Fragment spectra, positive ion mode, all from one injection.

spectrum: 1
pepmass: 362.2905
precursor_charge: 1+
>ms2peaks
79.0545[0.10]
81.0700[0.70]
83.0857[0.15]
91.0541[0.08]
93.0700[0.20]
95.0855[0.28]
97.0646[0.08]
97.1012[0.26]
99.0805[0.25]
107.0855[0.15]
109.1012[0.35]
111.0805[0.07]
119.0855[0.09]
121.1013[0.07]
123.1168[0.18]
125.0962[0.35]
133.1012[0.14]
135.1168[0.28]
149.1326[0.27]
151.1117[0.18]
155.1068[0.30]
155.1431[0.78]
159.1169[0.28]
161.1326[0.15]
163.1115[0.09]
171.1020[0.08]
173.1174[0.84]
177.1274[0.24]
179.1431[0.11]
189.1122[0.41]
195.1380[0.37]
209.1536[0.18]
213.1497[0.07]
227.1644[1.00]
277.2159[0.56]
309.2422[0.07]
Ion formula C19H40NO5+; adduct and structure open. Eluted at 259 s.
Peaks:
  79.0545 = C6H7+
  81.0700 = C6H9+
  83.0857 = C6H11+
  91.0541 = C7H7+
  93.0700 = C7H9+
  95.0855 = C7H11+
  97.0646 = C6H9O+
  97.1012 = C7H13+
  99.0805 = C6H11O+
  107.0855 = C8H11+
  109.1012 = C8H13+
  111.0805 = C7H11O+
  119.0855 = C9H11+
  121.1013 = C9H13+
  123.1168 = C9H15+
  125.0962 = C8H13O+
  133.1012 = C10H13+
  135.1168 = C10H15+
  149.1326 = C11H17+
  151.1117 = C10H15O+
  155.1068 = C9H15O2+
  155.1431 = C10H19O+
  159.1169 = C12H15+
  161.1326 = C12H17+
  163.1115 = C11H15O+
  171.1020 = C9H15O3+
  173.1174 = C9H17O3+
  177.1274 = C12H17O+
  179.1431 = C12H19O+
  189.1122 = C9H17O4+
  195.1380 = C12H19O2+
  277.2159 = C18H29O2+ loss of CH11NO3
  309.2422 = C19H33O3+ loss of 2 H2O + NH3

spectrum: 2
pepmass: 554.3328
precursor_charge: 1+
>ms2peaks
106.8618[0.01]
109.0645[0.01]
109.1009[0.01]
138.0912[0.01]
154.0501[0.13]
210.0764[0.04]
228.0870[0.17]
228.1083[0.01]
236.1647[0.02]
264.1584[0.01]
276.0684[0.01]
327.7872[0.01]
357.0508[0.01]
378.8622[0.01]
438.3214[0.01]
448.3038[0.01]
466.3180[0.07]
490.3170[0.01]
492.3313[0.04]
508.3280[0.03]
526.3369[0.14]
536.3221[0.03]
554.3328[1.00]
Best ion formula, uncertain: C29H48NO9+. Eluted at 252 s.
Peaks:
  109.0645 = C7H9O+
  109.1009 = C8H13+
  138.0912 = C8H12NO+
  154.0501 = C7H8NO3+
  210.0764 = C10H12NO4+
  228.0870 = C10H14NO5+
  228.1083 = C7H18NO7+
  236.1647 = C14H22NO2+
  264.1584 = C15H22NO3+
  438.3214 = C25H44NO5+
  466.3180 = C26H44NO6+ loss of C3H4O3
  490.3170 = C28H44NO6+ loss of CH2O2 + H2O
  492.3313 = C28H46NO6+ loss of CH2O3
  508.3280 = C28H46NO7+ loss of CH2O2
  526.3369 = C28H48NO8+ loss of CO
  536.3221 = C29H46NO8+ loss of H2O
  554.3328 = C29H48NO9+ (precursor)

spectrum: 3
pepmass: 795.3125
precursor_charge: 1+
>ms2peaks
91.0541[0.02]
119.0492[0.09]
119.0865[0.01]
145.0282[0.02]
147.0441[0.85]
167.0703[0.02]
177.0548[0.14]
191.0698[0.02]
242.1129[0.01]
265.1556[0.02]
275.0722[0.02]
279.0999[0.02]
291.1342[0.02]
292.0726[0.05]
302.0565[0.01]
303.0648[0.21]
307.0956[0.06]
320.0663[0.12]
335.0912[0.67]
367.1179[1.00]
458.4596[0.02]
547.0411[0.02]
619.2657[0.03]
Best ion formula, uncertain: C44H47N2O12+. Eluted at 260 s.
Peaks:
  119.0492 = C8H7O+
  147.0441 = C9H7O2+
  177.0548 = C10H9O3+
  303.0648 = C19H11O4+
  307.0956 = C19H15O4+
  320.0663 = C19H12O5+•
  367.1179 = C21H19O6+

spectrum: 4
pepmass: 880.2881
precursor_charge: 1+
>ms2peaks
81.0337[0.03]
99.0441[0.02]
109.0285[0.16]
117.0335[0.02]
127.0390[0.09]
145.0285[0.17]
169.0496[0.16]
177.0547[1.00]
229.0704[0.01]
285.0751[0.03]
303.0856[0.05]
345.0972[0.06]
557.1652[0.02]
[M+NH4]+ of C40H46O21; a weak lead is COc1cc(C=CC(=O)OCC2OC(COC(C)=O)(OC3OC(COC(C)=O)C(O)C(OC(C)=O)C3OC(C)=O)C(OC(=O)C=Cc3ccc(O)c(OC)c3)C2O)ccc1O or something close to it. Likely class: Carboxylic acids and derivatives. Eluted at 249 s.
Possible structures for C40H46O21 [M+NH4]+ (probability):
  COc1cc(C=CC(=O)OCC2OC(COC(C)=O)(OC3OC(COC(C)=O)C(OC(C)=O)C(O)C3OC(C)=O)C(OC(=O)C=Cc3ccc(O)c(OC)c3)C2O)ccc1O 30%
  COc1cc(C=CC(=O)OCC2OC(COC(C)=O)(OC3OC(COC(C)=O)C(O)C(OC(C)=O)C3OC(C)=O)C(OC(=O)C=Cc3ccc(O)c(OC)c3)C2O)ccc1O 19%
  COc1cc(C=CC(=O)OCC2OC(COC(C)=O)(OC3OC(COC(C)=O)C(OC(C)=O)C(OC(C)=O)C3O)C(OC(=O)C=Cc3ccc(O)c(OC)c3)C2O)ccc1O 9%
  none of these 42%
Peaks:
  109.0285 = C6H5O2+
  127.0390 = C6H7O3+
  145.0285 = C9H5O2+
  169.0496 = C8H9O4+
  177.0547 = C10H9O3+
  303.0856 = C16H15O6+
  345.0972 = C18H17O7+

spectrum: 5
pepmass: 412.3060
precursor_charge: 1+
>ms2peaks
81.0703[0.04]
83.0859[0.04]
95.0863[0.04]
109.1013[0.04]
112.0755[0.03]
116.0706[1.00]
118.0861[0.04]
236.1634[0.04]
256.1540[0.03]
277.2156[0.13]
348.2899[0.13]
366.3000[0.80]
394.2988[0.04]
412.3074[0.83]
Likely formula C23H41NO5 ([M+H]+, ion C23H42NO5+). A better scan would help confirm this. Eluted at 252 s.
Peaks:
  83.0859 = C6H11+
  116.0706 = C5H10NO2+
  118.0861 = C5H12NO2+
  277.2156 = C18H29O2+
  348.2899 = C22H38NO2+ loss of CH2O2 + H2O
  366.3000 = C22H40NO3+ loss of CH2O2
  412.3074 = C23H42NO5+ (precursor)

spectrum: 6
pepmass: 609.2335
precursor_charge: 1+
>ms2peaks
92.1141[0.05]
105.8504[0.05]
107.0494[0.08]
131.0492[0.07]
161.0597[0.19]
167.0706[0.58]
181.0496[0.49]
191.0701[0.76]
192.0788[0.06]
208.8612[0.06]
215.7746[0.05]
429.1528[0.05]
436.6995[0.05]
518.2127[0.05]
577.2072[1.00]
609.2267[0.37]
Best ion formula, uncertain: C33H37O11+. Eluted at 253 s.
Peaks:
  107.0494 = C7H7O+
  131.0492 = C9H7O+
  161.0597 = C10H9O2+
  167.0706 = C9H11O3+
  181.0496 = C9H9O4+
  191.0701 = C11H11O3+
  429.1528 = C23H25O8+
  577.2072 = C32H33O10+ loss of CH4O
  609.2267 = C33H37O11+ (precursor)

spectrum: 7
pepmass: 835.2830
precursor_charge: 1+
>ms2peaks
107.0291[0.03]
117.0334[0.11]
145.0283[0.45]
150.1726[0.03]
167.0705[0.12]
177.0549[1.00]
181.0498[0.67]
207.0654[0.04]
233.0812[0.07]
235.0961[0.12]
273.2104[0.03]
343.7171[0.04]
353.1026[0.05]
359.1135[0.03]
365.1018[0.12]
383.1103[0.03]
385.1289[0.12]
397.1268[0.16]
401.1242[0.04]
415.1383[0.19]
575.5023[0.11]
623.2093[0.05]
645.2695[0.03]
Best ion formula, uncertain: C43H47O17+. Eluted at 256 s.
Peaks:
  117.0334 = C8H5O+
  145.0283 = C9H5O2+
  167.0705 = C9H11O3+
  177.0549 = C10H9O3+
  181.0498 = C9H9O4+
  207.0654 = C11H11O4+
  233.0812 = C13H13O4+
  235.0961 = C13H15O4+
  353.1026 = C20H17O6+
  365.1018 = C21H17O6+
  385.1289 = C21H21O7+
  397.1268 = C22H21O7+
  401.1242 = C21H21O8+
  415.1383 = C22H23O8+

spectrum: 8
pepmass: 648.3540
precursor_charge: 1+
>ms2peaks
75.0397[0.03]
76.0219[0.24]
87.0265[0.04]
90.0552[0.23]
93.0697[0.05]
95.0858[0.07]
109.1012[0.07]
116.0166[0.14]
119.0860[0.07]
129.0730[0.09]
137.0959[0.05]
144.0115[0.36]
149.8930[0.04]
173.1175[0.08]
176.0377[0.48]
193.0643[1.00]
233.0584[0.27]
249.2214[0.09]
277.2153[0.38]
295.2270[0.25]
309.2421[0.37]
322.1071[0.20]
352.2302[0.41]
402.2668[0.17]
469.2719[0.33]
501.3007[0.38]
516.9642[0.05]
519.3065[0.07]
Best ion formula, uncertain: C30H54N3O10S+. Eluted at 250 s.
Peaks:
  76.0219 = C2H6NS+
  87.0265 = C4H7S+
  90.0552 = C3H8NO2+
  93.0697 = C7H9+
  95.0858 = C7H11+
  109.1012 = C8H13+
  116.0166 = C4H6NOS+
  119.0860 = C9H11+
  129.0730 = C7H13S+
  137.0959 = C9H13O+
  144.0115 = C5H6NO2S+
  173.1175 = C9H17O3+
  176.0377 = C6H10NO3S+
  249.2214 = C17H29O+
  277.2153 = C18H29O2+
  295.2270 = C18H31O3+
  309.2421 = C19H33O3+
  352.2302 = C20H34NO2S+
  501.3007 = C25H45N2O6S+
  519.3065 = C28H43N2O7+

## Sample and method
Organism or sample type: Zea mays, Bacillus subtilis
Acquired on: Q-Exactive
Preparation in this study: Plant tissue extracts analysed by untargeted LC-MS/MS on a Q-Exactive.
Sample: time: time point T3; material: seed
Dataset: Corn Time Laps II
